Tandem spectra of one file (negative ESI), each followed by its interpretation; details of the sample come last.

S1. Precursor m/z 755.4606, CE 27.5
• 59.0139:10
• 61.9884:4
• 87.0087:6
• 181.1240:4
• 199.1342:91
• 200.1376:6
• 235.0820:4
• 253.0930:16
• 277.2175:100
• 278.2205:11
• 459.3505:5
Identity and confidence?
Low-mass fragments fit 87.0087 C3H3O3-, 59.0139 C2H3O2-. Formula: undetermined. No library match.

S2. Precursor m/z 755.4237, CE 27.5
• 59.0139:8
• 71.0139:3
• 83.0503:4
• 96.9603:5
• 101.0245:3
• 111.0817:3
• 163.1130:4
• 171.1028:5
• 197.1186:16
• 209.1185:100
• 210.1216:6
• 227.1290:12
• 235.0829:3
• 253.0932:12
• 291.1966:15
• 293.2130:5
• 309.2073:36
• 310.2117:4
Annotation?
Low-mass fragments fit 59.0139 C2H3O2-. Ranked ion formulas (unconfirmed): C39H63O14- (89% of fragment height); C40H59N4O10- (92% of fragment height). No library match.

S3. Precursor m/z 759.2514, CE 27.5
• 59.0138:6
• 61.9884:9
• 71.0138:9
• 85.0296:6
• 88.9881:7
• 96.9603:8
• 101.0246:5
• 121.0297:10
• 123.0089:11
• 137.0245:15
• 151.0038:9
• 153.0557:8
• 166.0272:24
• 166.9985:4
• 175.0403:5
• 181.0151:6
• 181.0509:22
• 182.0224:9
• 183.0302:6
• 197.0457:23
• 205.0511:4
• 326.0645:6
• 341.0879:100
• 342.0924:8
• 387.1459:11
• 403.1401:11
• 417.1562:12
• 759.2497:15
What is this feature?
Low-mass fragments fit 153.0557 C8H9O3-, 101.0246 C4H5O3-, 85.0296 C4H5O2-, 71.0138 C3H3O2-, 59.0138 C2H3O2-. Formula: undetermined. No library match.

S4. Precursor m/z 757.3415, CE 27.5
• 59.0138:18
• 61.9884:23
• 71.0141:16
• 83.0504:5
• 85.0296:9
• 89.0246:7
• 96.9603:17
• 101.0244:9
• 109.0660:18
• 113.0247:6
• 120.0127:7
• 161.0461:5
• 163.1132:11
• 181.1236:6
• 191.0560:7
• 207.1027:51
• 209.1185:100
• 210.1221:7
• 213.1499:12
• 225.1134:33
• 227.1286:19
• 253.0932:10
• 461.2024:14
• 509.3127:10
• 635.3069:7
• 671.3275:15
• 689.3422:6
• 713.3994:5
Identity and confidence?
Ion formula probably C34H58ClO16-.

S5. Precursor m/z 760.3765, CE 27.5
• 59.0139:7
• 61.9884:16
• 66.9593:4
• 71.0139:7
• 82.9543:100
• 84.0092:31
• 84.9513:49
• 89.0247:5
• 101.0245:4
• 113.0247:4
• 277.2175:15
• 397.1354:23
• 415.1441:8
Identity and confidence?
Low-mass fragments fit 89.0247 C3H5O3-, 84.0092 C3H2NO2-, 71.0139 C3H3O2-, 59.0139 C2H3O2-. Formula: undetermined. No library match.

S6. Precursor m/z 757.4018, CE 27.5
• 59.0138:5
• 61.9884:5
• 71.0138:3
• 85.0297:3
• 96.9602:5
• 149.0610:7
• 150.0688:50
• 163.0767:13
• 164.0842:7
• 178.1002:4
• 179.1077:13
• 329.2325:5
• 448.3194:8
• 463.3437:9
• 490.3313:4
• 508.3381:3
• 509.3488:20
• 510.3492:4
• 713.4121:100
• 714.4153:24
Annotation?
Mass differences fit CO2 to 713.4121. Ion formula probably C38H61O15-.

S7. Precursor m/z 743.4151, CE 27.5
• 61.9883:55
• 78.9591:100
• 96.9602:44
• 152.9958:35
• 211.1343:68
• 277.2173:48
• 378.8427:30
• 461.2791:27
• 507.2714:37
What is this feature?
Ion formula probably C38H64O12P-.

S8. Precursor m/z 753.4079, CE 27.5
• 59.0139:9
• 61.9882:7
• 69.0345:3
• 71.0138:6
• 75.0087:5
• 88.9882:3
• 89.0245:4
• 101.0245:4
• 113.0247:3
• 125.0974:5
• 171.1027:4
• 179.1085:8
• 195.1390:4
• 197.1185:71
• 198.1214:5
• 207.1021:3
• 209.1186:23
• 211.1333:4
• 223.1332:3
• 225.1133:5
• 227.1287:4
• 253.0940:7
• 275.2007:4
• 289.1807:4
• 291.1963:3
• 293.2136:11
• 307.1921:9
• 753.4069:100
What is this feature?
Ion formula probably C39H61O14-.

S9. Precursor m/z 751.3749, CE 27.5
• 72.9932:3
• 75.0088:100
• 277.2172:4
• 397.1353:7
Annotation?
Low-mass fragments fit 75.0088 C2H3O3-. Ranked ion formulas (unconfirmed): C35H59O17- (92% of fragment height); C40H55N4O8S- (96% of fragment height). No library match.

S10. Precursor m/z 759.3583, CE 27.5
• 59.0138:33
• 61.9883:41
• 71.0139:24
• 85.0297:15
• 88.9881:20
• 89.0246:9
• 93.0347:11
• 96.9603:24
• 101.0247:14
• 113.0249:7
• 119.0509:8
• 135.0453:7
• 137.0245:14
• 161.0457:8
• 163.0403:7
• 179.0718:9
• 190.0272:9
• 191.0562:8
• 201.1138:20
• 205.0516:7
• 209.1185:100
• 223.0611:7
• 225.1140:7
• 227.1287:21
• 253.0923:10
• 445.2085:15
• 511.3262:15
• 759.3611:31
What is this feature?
Low-mass fragments fit 101.0247 C4H5O3-, 93.0347 C6H5O-, 85.0297 C4H5O2-, 71.0139 C3H3O2-, 59.0138 C2H3O2-. Formula: undetermined. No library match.

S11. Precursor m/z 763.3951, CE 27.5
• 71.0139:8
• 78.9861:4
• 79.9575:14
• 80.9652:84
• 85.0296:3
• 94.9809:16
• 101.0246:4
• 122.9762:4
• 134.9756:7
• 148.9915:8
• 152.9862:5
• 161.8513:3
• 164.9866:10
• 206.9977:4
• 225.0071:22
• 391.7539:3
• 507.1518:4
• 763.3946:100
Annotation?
Tentatively the lipid SQDG 28:3;O2 (C37H64O14S, [M-H]-).

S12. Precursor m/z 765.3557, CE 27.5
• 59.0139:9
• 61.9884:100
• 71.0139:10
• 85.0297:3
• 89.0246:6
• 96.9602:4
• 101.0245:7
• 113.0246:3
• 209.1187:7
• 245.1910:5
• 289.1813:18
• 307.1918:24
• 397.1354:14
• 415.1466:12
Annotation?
Low-mass fragments fit 101.0245 C4H5O3-, 89.0246 C3H5O3-, 71.0139 C3H3O2-, 59.0139 C2H3O2-. Formula: undetermined. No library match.

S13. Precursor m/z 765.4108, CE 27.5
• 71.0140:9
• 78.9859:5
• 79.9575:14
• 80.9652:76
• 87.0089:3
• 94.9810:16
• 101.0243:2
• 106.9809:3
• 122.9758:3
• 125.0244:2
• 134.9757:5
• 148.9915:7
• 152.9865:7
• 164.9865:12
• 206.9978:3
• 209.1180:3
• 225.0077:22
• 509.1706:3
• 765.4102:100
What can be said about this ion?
Ion formula probably C37H65O14S-.

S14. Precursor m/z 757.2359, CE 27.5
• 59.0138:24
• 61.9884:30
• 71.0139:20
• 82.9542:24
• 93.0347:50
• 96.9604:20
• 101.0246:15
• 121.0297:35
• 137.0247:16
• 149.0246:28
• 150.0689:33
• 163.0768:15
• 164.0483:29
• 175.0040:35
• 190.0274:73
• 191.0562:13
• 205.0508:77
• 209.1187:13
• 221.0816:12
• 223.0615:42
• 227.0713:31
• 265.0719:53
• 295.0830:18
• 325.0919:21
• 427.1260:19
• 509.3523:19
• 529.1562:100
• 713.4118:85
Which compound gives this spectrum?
Ion formula probably C37H41O17-.

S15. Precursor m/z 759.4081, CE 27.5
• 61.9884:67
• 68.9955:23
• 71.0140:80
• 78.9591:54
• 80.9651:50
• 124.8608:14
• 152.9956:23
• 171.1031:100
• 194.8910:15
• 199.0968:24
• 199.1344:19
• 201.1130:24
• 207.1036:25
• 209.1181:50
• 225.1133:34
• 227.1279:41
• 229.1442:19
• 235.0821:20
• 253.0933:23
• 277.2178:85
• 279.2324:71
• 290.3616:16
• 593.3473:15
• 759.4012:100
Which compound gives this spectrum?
Low-mass fragments fit 171.1031 C9H15O3-, 71.0140 C3H3O2-. Formula: undetermined. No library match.

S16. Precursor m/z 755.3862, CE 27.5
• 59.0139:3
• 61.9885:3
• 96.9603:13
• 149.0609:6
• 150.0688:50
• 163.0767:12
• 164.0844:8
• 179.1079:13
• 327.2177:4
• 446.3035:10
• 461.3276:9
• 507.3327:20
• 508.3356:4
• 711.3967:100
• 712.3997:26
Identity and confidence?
Mass differences fit CO2 to 711.3967. Ion C38H59O15-, likely [M-H]- of C38H60O15; structure open.

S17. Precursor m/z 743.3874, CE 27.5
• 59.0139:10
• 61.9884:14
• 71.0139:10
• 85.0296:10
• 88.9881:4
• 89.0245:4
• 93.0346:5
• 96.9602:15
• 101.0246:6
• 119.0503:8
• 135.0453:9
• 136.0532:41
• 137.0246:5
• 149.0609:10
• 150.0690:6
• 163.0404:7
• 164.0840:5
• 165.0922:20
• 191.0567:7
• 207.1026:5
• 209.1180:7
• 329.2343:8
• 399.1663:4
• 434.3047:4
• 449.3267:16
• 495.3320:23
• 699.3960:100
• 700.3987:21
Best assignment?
Low-mass fragments fit 101.0246 C4H5O3-, 85.0296 C4H5O2-, 71.0139 C3H3O2-, 59.0139 C2H3O2-. Formula: undetermined. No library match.

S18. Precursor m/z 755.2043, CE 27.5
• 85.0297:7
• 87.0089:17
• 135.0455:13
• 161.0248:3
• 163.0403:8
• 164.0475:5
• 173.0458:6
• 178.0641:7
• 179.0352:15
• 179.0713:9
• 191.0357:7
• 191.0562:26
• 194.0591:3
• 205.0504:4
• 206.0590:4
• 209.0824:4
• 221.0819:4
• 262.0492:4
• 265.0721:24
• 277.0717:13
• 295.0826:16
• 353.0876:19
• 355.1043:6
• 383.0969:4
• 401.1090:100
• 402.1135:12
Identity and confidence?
Ion formula probably C33H39O20-.

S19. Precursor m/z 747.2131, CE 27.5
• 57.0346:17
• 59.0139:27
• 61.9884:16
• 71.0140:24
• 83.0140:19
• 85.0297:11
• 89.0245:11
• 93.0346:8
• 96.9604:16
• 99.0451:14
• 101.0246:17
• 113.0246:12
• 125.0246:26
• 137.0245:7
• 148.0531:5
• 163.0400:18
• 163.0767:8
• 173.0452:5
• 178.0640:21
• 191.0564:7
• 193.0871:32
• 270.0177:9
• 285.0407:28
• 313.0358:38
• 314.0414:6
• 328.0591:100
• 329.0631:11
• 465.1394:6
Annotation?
Low-mass fragments fit 125.0246 C6H5O3-, 83.0140 C4H3O2-, 71.0140 C3H3O2-, 59.0139 C2H3O2-, 57.0346 C3H5O-. Formula: undetermined. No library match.

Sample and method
Organism listed for the study: Phyllostachys edulis
Acquired on: Q Exactive
Dataset: Reference metabolome of Phyllostachys edulis, several tissues, redundant spectra removed
